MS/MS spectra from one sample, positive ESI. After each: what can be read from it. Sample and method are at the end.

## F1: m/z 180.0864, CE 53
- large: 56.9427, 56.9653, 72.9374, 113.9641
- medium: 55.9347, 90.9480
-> Likely inorganic or metal-containing ion. Observed at 881 s.

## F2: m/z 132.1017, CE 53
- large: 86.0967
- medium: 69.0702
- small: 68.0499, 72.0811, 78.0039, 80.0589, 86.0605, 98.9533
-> Tentatively Leucine, CC(C)CC(N)C(=O)O or a related isomer (C6H13NO2, [M+H]+). Class: Carboxylic acids and derivatives. Observed at 887 s.
Fragment ions: 86.0967 C5H12N+ (CH2O2 lost); 86.0605 C4H8NO+ (C2H6O lost); 72.0811 C4H10N+ (C2H4O2 lost); 69.0702 C5H9+ (CH5NO2 lost); 68.0499 C4H6N+ (C2H8O2 lost)
Candidates for C6H13NO2 [M+H]+, with the chance of each: Leucine, CC(C)CC(N)C(=O)O: 0.27; Isoleucine, CCC(C)C(N)C(=O)O: 0.09; not listed: 0.64

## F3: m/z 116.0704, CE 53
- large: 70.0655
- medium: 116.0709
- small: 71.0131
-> Ion C5H10NO2+, likely [M+H]+ of C5H9NO2; structure open. Class: Carboxylic acids and derivatives. Observed at 884 s.
Fragment ions: 116.0709 C5H10NO2+ (precursor); 70.0655 C4H8N+ (CH2O2 lost)
Candidates for C5H9NO2 [M+H]+, with the chance of each: Proline, O=C(O)C1CCCN1: 0.34; not listed: 0.66

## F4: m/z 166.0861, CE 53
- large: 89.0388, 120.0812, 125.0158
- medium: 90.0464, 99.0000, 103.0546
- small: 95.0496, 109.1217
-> Ion formula C9H12NO2+; adduct and structure open. Much of the strong signal is not assigned to this ion. The spectrum may be mixed. Observed at 881 s.

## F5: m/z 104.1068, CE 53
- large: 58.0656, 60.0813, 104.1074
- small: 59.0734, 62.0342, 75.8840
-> Tentatively Choline, C[N+](C)(C)CCO (C5H14NO, [M]+). Class: Organonitrogen compounds. Observed at 887 s.
Fragment ions: 104.1074 C5H14NO+ (precursor); 60.0813 C3H10N+ (C2H4O lost); 58.0656 C3H8N+ (C2H6O lost)
Candidates for C5H14NO [M]+, with the chance of each: Choline, C[N+](C)(C)CCO: 0.59; not listed: 0.41

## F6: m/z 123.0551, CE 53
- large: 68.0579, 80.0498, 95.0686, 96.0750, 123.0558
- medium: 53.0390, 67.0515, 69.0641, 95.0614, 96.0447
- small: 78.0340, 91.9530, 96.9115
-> Ion formula C6H7N2O+; adduct and structure open. The spectrum may be mixed. Observed at 884 s.

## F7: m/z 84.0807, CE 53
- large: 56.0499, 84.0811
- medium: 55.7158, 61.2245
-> Ion C5H10N+, likely [M+H]+ of C5H9N; structure open. This scan alone may not settle the call. The spectrum may be mixed. Observed at 881 s.
Fragment ions: 84.0811 C5H10N+ (precursor); 56.0499 C3H6N+ (C2H4 lost)
Candidates for C5H9N [M+H]+, with the chance of each: Pentanenitrile, CCCCC#N: 0.29; 2-Methylbutyronitrile, CCC(C)C#N: 0.05; 1-methyl-1-azaspiro[2.2]pentane, CN1CC12CC2: 0.04; not listed: 0.62

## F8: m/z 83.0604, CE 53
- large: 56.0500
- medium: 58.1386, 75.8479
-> Ion C4H7N2+, likely [M+H]+ of C4H6N2; structure open. This scan alone may not settle the call. Observed at 880 s.
Fragment ions: 56.0500 C3H6N+ (HCN lost)
Candidates for C4H6N2 [M+H]+, with the chance of each: Fomepizole, Cc1cn[nH]c1: 0.34; 4-methylimidazole, Cc1cnc[nH]1: 0.06; not listed: 0.60

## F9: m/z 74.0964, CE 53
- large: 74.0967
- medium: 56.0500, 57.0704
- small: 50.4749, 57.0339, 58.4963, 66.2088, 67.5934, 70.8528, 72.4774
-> Ion formula C4H12N+; adduct and structure open. Observed at 887 s.

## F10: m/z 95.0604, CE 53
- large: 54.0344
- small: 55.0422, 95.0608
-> Ion formula C5H7N2+; adduct and structure open. Possibly formed in the source. Observed at 880 s.
Fragment ions: 95.0608 C5H7N2+ (precursor); 54.0344 C3H4N+ (C2H3N lost)

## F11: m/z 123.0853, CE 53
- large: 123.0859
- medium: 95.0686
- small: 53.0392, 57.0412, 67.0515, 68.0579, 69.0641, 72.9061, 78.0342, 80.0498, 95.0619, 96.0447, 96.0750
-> Neutral losses: HCN to 96.0750. No confident formula. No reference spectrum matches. Observed at 887 s.

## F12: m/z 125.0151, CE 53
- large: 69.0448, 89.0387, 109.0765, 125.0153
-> Ion formula C7H6Cl+; adduct and structure open. This scan alone may not settle the call. Observed at 881 s.

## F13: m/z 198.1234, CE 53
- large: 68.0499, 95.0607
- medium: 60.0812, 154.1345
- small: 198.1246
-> [M+H]+ of C9H15N3O2, probably Hercynine, C[N+](C)(C)C(Cc1cnc[nH]1)C(=O)[O-]. Class: Carboxylic acids and derivatives. Observed at 884 s.
Fragment ions: 198.1246 C9H16N3O2+ (precursor); 154.1345 C8H16N3+ (CO2 lost); 95.0607 C5H7N2+; 68.0499 C4H6N+; 60.0812 C3H10N+ protonated trimethylamine
Candidates for C9H15N3O2 [M+H]+, with the chance of each: Hercynine, C[N+](C)(C)C(Cc1cnc[nH]1)C(=O)[O-]: 0.70; not listed: 0.30

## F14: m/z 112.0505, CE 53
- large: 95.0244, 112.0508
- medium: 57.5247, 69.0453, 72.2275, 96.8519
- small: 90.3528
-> Ion C4H6N3O+, likely [M+H]+ of C4H5N3O; structure open. Observed at 878 s.
Fragment ions: 112.0508 C4H6N3O+ (precursor); 95.0244 C4H3N2O+ (NH3 lost); 69.0453 C3H5N2+ (HNCO lost)
Candidates for C4H5N3O [M+H]+, with the chance of each: Cytosine, N=c1ccnc(O)[nH]1: 0.26; 4-methanimidoyl-1,3-dihydroimidazol-2-one, N=Cc1c[nH]c(=O)[nH]1: 0.03; not listed: 0.71

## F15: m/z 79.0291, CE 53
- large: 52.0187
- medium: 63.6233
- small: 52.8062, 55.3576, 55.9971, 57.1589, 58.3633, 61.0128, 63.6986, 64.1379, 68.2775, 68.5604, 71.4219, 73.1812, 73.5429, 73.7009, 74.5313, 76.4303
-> Ion C4H3N2+, likely [M+H]+ of C4H2N2; structure open. This scan alone may not settle the call. Observed at 878 s.
Fragment ions: 52.0187 C3H2N+ (HCN lost)
Candidates for C4H2N2 [M+H]+, with the chance of each: fumaronitrile, N#CC=CC#N: 0.38; 2-methylidenepropanedinitrile, C=C(C#N)C#N: 0.05; not listed: 0.57

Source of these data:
Source: Rattus norvegicus
Instrument: Thermo Q Exactive Orbitrap
Material: serum
Time: 3 weeks treatment
Health: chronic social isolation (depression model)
Treatment: vehicle (saline)
Sample: chromatography: HILIC; SeQuant ZIC-HILIC (150 x 2.1mm,5um); group: Chronic social isolation
Data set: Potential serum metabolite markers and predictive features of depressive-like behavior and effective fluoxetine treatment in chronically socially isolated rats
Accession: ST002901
